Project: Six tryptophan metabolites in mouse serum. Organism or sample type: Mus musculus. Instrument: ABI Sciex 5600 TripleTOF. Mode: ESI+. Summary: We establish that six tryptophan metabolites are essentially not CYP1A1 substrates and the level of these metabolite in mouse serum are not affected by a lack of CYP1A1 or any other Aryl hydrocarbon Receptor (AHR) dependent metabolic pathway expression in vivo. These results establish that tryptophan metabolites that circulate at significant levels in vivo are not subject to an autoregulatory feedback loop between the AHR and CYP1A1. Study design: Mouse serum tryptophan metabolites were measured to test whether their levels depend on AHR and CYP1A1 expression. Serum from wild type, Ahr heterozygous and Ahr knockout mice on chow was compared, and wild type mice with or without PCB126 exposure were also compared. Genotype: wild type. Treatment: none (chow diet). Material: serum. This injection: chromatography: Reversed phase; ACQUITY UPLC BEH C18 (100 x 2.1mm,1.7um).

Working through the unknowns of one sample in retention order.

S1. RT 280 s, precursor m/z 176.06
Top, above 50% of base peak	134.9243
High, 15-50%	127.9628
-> Reads as inorganic or metal-containing ion. This scan alone may not settle the call. Estimated probability 0.78.

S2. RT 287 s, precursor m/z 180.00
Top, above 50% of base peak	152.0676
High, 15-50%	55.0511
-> Reads as inorganic or metal-containing ion. This scan alone may not settle the call. Estimated probability 0.78.

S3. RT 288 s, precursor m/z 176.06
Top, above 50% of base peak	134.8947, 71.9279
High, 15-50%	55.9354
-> Reads as inorganic or metal-containing ion. This scan alone may not settle the call. Estimated probability 0.78.

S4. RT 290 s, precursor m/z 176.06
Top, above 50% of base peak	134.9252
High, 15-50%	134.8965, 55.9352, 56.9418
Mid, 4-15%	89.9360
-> Reads as inorganic or metal-containing ion. This scan alone may not settle the call. Estimated probability 0.78.

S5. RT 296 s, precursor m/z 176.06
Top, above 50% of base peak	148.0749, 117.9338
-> Reads as inorganic or metal-containing ion. This scan alone may not settle the call. Estimated probability 0.78.

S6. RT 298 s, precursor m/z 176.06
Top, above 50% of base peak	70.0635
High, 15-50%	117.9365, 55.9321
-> Reads as inorganic or metal-containing ion. This scan alone may not settle the call. Estimated probability 0.78.

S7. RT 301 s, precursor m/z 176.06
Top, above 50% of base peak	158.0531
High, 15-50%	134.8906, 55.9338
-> Reads as inorganic or metal-containing ion. This scan alone may not settle the call. Estimated probability 0.78.

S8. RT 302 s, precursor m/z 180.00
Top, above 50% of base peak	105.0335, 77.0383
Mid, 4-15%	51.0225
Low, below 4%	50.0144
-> Reads as inorganic or metal-containing ion. This scan alone may not settle the call. Estimated probability 0.78.

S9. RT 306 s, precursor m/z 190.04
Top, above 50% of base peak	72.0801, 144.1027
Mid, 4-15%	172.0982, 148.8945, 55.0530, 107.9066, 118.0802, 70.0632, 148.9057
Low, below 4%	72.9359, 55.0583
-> Reads as inorganic or metal-containing ion. This scan alone may not settle the call. Estimated probability 0.78.

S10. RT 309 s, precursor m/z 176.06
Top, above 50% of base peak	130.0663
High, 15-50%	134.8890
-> Reads as inorganic or metal-containing ion. This scan alone may not settle the call. Estimated probability 0.78.

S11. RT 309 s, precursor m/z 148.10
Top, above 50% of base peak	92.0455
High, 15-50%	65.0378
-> Reads as inorganic or metal-containing ion. This scan alone may not settle the call. Estimated probability 0.78.

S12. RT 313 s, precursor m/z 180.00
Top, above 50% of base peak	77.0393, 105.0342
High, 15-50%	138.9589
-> Reads as inorganic or metal-containing ion. This scan alone may not settle the call. Estimated probability 0.78.

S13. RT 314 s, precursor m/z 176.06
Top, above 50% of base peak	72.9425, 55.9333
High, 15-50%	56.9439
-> Reads as inorganic or metal-containing ion. This scan alone may not settle the call. Estimated probability 0.78.

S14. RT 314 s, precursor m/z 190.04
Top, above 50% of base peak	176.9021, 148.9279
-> Reads as inorganic or metal-containing ion. This scan alone may not settle the call. Estimated probability 0.78.

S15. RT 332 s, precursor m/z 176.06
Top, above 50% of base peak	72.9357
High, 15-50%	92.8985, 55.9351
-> Reads as inorganic or metal-containing ion. This scan alone may not settle the call. Estimated probability 0.78.
